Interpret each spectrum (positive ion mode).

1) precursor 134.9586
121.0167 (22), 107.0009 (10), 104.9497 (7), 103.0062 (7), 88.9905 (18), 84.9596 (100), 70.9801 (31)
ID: Likely inorganic or metal-containing ion. Estimated probability 0.80. Retention 926 s.

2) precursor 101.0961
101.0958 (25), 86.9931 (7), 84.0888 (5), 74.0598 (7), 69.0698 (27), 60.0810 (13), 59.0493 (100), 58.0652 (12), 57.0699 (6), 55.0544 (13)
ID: [M+H]+ of C6H12O; best candidate, uncertain: Methyl isobutyl ketone, CC(=O)CC(C)C. Class: Organooxygen compounds. Estimated probability 0.70. Retention 936 s.
Structure candidates for C6H12O [M+H]+, most likely first: Methyl isobutyl ketone, CC(=O)CC(C)C: 0.70 | not listed: 0.30
Peak formulas, by exact mass: m/z 55.0544 C4H7+ | m/z 57.0699 C4H9+ | m/z 59.0493 C3H7O+ | m/z 69.0698 C5H9+ | m/z 101.0958 precursor

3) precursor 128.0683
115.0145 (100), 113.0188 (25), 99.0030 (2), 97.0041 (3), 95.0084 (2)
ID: Composition C4H11NNaO2+; not identified further. This ion alone may not settle the call. Much of the strong signal is not assigned to this ion. Retention 936 s.

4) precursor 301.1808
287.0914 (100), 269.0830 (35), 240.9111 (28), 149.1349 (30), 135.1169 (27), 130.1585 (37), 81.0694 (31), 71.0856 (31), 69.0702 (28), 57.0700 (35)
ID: No annotation. Retention 924 s.

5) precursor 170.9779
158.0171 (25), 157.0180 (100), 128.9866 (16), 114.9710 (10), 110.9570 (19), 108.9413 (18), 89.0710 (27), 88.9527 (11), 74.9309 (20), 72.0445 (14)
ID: Precursor loses C2H4O2 to 110.9570. Retention 930 s.

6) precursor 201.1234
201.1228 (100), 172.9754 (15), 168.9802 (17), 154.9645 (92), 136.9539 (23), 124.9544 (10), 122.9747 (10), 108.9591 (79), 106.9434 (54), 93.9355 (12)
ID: Likely inorganic or metal-containing ion. Estimated probability 0.80. Retention 941 s.

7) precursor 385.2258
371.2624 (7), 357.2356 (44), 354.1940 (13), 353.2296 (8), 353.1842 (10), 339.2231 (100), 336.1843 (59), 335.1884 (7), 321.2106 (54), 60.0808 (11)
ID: Precursor loses CH2O2 + H2O to 321.2106. Retention 924 s.

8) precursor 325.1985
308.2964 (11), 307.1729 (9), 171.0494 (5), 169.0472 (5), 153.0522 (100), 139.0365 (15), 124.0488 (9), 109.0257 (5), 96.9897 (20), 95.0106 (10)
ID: Tentative formulas, best first: C16H30NaO5+ (score 0.13, explains 57%). Retention 931 s.

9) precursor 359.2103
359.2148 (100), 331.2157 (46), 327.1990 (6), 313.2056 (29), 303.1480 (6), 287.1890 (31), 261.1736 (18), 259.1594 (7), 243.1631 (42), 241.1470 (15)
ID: Precursor loses CO to 331.2157, CH2O2 to 313.2056, C4H8 to 303.1480. Retention 940 s.

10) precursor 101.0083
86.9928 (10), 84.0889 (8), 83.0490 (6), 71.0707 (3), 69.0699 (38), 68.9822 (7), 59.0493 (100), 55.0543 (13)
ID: Unknown. Retention 938 s.

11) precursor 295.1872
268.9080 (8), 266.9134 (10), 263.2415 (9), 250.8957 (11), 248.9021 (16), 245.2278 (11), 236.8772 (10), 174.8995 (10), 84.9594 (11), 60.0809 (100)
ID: Unknown. Retention 940 s.

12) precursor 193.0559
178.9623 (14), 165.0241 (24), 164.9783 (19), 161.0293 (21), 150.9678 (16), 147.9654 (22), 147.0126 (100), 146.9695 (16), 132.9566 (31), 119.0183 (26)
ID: Precursor loses C2H4 to 165.0241, CH4O to 161.0293. Retention 939 s.

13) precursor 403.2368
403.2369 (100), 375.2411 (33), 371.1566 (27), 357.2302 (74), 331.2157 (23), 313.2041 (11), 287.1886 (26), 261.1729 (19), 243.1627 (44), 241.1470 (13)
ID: Precursor loses CO to 375.2411, CH2O2 to 357.2302. Retention 943 s.

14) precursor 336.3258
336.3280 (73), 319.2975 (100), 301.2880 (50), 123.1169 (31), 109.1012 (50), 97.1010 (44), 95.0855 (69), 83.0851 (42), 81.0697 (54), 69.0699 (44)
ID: Precursor loses H2O + NH3 to 301.2880. Retention 942 s.

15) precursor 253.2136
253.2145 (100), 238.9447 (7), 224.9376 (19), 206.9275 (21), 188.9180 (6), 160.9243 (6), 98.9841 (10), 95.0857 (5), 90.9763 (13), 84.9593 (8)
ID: Not annotated. Retention 934 s.

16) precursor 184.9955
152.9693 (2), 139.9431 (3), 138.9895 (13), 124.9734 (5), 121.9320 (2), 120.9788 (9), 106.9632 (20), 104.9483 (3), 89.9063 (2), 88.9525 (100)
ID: Likely inorganic or metal-containing ion. Estimated probability 0.80. Retention 926 s.

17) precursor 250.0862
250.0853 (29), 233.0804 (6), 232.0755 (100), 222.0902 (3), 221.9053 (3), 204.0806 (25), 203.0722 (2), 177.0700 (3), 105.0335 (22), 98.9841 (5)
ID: [M+H]+ of C16H11NO2; best candidate, uncertain: 2-Cyano-3,3-diphenylacrylic acid, N#CC(C(=O)O)=C(c1ccccc1)c1ccccc1. Estimated probability 0.67. Retention 939 s.
Structure candidates for C16H11NO2 [M+H]+, most likely first: 2-Cyano-3,3-diphenylacrylic acid, N#CC(C(=O)O)=C(c1ccccc1)c1ccccc1: 0.67 | not listed: 0.33
Peak formulas, by exact mass: m/z 105.0335 C7H5O+ | m/z 204.0806 C15H10N+ | m/z 232.0755 C16H10NO+ | m/z 250.0853 precursor

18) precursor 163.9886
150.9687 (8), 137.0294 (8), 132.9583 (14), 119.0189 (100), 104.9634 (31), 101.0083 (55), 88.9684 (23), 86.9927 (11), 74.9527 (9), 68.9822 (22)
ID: Likely inorganic or metal-containing ion. Estimated probability 0.80. Retention 926 s.

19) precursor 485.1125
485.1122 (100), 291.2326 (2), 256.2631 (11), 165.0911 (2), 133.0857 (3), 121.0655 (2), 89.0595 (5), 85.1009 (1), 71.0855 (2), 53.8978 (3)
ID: Unassigned. Retention 928 s.

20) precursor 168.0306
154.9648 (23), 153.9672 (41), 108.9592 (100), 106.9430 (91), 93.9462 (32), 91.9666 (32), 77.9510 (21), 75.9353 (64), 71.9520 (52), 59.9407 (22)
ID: Likely inorganic or metal-containing ion. Estimated probability 0.80. Retention 926 s.

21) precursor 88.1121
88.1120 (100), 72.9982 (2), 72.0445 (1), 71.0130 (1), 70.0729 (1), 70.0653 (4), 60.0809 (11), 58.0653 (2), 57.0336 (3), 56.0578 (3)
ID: Likely formula C5H13N ([M+H]+, ion C5H14N+). Class: Organonitrogen compounds. Estimated probability 0.89. Retention 928 s.
Structure candidates for C5H13N [M+H]+, most likely first: N-ethylpropan-1-amine, CCCNCC: 0.19 | N,N-Diethylmethylamine, CCN(C)CC: 0.10 | N-ethylpropan-2-amine, CCNC(C)C: 0.04 | Isoamylamine, CC(C)CCN: 0.04 | Pentylamine, CCCCCN: 0.04 | not listed: 0.59
Peak formulas, by exact mass: m/z 58.0653 C3H8N+ | m/z 60.0809 C3H10N+ | m/z 88.1120 precursor

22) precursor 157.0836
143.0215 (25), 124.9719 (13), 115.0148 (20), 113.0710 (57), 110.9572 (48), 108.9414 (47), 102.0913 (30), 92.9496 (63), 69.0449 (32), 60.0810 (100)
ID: Ion formula probably C6H14NaO3+. The call may need more than this one scan. Retention 932 s.

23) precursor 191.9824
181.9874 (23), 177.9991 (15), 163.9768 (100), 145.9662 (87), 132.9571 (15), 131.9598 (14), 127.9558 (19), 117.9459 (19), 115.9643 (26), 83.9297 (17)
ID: Likely inorganic or metal-containing ion. Estimated probability 0.80. Retention 936 s.

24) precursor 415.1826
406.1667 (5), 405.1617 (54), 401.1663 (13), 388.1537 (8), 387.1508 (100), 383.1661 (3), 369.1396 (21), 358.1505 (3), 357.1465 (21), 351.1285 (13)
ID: Precursor loses C2H4 to 387.1508, C2H6O to 369.1396. Retention 927 s.

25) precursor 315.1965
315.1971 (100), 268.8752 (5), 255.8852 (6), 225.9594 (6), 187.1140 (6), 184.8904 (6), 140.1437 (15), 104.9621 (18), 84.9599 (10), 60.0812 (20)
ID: Ion formula probably C15H32NaO3S+. Retention 944 s.

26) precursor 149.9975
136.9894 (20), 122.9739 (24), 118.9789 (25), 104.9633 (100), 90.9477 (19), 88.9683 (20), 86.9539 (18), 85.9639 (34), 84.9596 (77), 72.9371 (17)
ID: Likely inorganic or metal-containing ion. Estimated probability 0.80. Retention 935 s.

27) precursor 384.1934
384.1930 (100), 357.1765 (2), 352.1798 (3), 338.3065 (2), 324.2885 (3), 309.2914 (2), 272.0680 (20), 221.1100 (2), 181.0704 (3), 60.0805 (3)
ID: [M+Na]+ of C24H27NO2; best candidate, uncertain: Octocrylene, CCCCC(CC)COC(=O)C(C#N)=C(c1ccccc1)c1ccccc1. Class: Benzene and substituted derivatives. A better scan would help confirm this. Estimated probability 0.63. Retention 939 s.
Structure candidates for C24H27NO2 [M+Na]+, most likely first: Octocrylene, CCCCC(CC)COC(=O)C(C#N)=C(c1ccccc1)c1ccccc1: 0.63 | octan-2-yl 2-cyano-3,3-diphenylprop-2-enoate, CCCCCCC(C)OC(=O)C(C#N)=C(c1ccccc1)c1ccccc1: 0.04 | not listed: 0.33
Peak formulas, by exact mass: m/z 60.0805 C3H10N+ | m/z 272.0680 C16H11NNaO2+ | m/z 384.1930 precursor

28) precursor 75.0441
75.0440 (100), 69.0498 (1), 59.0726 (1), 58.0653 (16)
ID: Ion formula probably C3H7O2+. Possibly formed in the source. Retention 932 s.

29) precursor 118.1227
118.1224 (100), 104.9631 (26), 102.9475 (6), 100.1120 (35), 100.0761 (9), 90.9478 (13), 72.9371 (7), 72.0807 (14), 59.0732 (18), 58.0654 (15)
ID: Composition C6H16NO+; not identified further. Retention 939 s.

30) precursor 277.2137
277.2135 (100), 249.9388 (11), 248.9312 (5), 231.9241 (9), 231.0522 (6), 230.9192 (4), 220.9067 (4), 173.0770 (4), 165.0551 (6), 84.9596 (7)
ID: No annotation. Retention 939 s.

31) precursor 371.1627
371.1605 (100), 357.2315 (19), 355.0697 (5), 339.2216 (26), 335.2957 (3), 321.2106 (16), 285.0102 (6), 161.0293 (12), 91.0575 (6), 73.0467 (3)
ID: Not annotated. Retention 930 s.

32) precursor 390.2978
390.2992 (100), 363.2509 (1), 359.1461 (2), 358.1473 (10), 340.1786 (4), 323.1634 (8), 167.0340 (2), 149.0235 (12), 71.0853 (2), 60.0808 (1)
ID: Not annotated. Retention 924 s.

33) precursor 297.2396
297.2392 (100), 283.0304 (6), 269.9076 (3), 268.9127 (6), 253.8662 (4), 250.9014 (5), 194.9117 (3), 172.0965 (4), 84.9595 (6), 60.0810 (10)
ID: Composition C16H34NaO3+; not identified further. This ion alone may not settle the call. Retention 935 s.

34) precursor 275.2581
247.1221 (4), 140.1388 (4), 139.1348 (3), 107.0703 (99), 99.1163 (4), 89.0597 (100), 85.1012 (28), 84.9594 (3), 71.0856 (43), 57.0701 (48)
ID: [M+H]+ of C16H34O3; probably 2-(2-dodecoxyethoxy)ethanol, CCCCCCCCCCCCOCCOCCO or a near isomer. Class: Organooxygen compounds. Estimated probability 0.76. Retention 939 s.
Structure candidates for C16H34O3 [M+H]+, most likely first: 2-(2-dodecoxyethoxy)ethanol, CCCCCCCCCCCCOCCOCCO: 0.76 | not listed: 0.24
Peak formulas, by exact mass: m/z 57.0701 C4H9+ | m/z 71.0856 C5H11+ | m/z 85.1012 C6H13+ | m/z 107.0703 C4H11O3+

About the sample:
Organism or sample type: Mus musculus
Acquired on: Q Exactive HF
Run details: material: pancreatic islets
Data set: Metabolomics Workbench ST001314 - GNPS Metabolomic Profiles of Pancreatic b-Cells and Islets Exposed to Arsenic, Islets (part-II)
